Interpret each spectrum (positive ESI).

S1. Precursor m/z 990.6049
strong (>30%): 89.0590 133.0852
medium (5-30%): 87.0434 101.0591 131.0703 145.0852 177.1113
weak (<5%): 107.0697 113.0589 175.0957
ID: By mass alone: 145.0852 C7H13O3+, 101.0591 C5H9O2+, 89.0590 C4H9O2+, 87.0434 C4H7O2+. Often a marker: 89.0590 (polyethylene glycol unit); isomers are possible. Formula: undetermined. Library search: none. tR 288 s.

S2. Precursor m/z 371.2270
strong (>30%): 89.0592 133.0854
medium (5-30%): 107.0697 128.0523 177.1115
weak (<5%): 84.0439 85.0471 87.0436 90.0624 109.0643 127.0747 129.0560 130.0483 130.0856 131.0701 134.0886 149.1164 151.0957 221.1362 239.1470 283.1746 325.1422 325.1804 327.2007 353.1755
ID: [M+H]+ of C16H34O9; best candidate, uncertain: Octaethylene glycol, OCCOCCOCCOCCOCCOCCOCCOCCO. Class: Organooxygen compounds. Confidence 0.57. tR 318 s.
Peaks: 89.0592: C4H9O2+ | 107.0697: C4H11O3+ | 177.1115: C8H17O4+
Structure candidates for C16H34O9 [M+H]+, most likely first: Octaethylene glycol, OCCOCCOCCOCCOCCOCCOCCOCCO (0.57) | something else (0.43)

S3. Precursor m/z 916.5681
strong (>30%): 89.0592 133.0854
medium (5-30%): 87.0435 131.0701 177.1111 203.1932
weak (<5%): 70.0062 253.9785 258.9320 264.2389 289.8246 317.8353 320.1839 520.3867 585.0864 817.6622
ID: Likely OCCOCCOCCOCCOCCOCCOCCOCCOCCOCCOCCOCCOCCOCCOCCOCCOCCOCCOCCOCCO (C40H82O21, [M+NH4]+). Class: Organooxygen compounds. Confidence 0.76. tR 295 s.
Peaks: 87.0435: C4H7O2+ | 89.0592: C4H9O2+ (piece *CCOCCO) | 131.0701: C6H11O3+ | 177.1111: C8H17O4+ (piece *CCOCCOCCOCCO)
Structure candidates for C40H82O21 [M+NH4]+, most likely first: OCCOCCOCCOCCOCCOCCOCCOCCOCCOCCOCCOCCOCCOCCOCCOCCOCCOCCOCCOCCO (0.76) | something else (0.24)

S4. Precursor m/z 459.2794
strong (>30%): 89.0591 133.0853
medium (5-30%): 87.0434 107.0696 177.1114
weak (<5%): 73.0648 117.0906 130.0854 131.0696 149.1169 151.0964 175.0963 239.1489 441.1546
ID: Likely decaethylene glycol, OCCOCCOCCOCCOCCOCCOCCOCCOCCOCCO (C20H42O11, [M+H]+). Class: Organooxygen compounds. Confidence 0.72. tR 314 s.
Peaks: 87.0434: C4H7O2+ | 89.0591: C4H9O2+ (piece *CCOCCO) | 107.0696: C4H11O3+ (piece *OCCOCCO) | 177.1114: C8H17O4+ (piece *CCOCCOCCOCCO)
Structure candidates for C20H42O11 [M+H]+, most likely first: decaethylene glycol, OCCOCCOCCOCCOCCOCCOCCOCCOCCOCCO (0.72) | something else (0.28)

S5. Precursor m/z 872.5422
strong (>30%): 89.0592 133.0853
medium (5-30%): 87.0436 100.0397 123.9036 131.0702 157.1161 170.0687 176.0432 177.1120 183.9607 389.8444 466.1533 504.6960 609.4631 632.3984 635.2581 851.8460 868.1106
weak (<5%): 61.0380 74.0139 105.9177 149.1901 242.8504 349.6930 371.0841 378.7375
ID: Likely OCCOCCOCCOCCOCCOCCOCCOCCOCCOCCOCCOCCOCCOCCOCCOCCOCCOCCOCCO (C38H78O20, [M+NH4]+). Class: Organooxygen compounds. Confidence 0.70. tR 290 s.
Peaks: 87.0436: C4H7O2+ | 89.0592: C4H9O2+ (piece *CCOCCO) | 131.0702: C6H11O3+ | 177.1120: C8H17O4+ (piece *CCOCCOCCOCCO) | 466.1533: C18H28NO13+
Structure candidates for C38H78O20 [M+NH4]+, most likely first: OCCOCCOCCOCCOCCOCCOCCOCCOCCOCCOCCOCCOCCOCCOCCOCCOCCOCCOCCO (0.70) | something else (0.30)

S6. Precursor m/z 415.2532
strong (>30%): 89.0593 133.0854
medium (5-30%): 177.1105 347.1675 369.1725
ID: Likely Nonaethylene glycol, OCCOCCOCCOCCOCCOCCOCCOCCOCCO (C18H38O10, [M+H]+). Confidence 0.83. tR 317 s.
Peaks: 89.0593: C4H9O2+ (piece *CCOCCO) | 177.1105: C8H17O4+ (piece *CCOCCOCCOCCO)
Structure candidates for C18H38O10 [M+H]+, most likely first: Nonaethylene glycol, OCCOCCOCCOCCOCCOCCOCCOCCOCCO (0.83) | OCCOCCOCCOCC(COCCO)COCCOCCOCCO (0.03) | something else (0.14)

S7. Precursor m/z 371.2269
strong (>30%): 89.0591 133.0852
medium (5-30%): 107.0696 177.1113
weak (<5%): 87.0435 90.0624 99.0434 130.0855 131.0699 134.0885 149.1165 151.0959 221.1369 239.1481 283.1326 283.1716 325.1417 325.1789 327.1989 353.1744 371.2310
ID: [M+H]+ of C16H34O9; best candidate, uncertain: Octaethylene glycol, OCCOCCOCCOCCOCCOCCOCCOCCO. Confidence 0.57. tR 322 s.
Peaks: 87.0435: C4H7O2+ | 89.0591: C4H9O2+ | 107.0696: C4H11O3+ | 177.1113: C8H17O4+
Structure candidates for C16H34O9 [M+H]+, most likely first: Octaethylene glycol, OCCOCCOCCOCCOCCOCCOCCOCCO (0.57) | something else (0.43)

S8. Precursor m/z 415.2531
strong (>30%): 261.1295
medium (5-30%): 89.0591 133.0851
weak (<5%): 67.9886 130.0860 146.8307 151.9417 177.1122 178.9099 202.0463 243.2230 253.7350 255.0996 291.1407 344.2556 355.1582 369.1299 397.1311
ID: Ion formula C18H39O10+; adduct and structure open. tR 308 s.

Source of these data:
Source given for the study: environmental samples
Acquired on: LTQ Orbitrap Elite
Run details: material: seawater or river water, PPL solid-phase extract
Project: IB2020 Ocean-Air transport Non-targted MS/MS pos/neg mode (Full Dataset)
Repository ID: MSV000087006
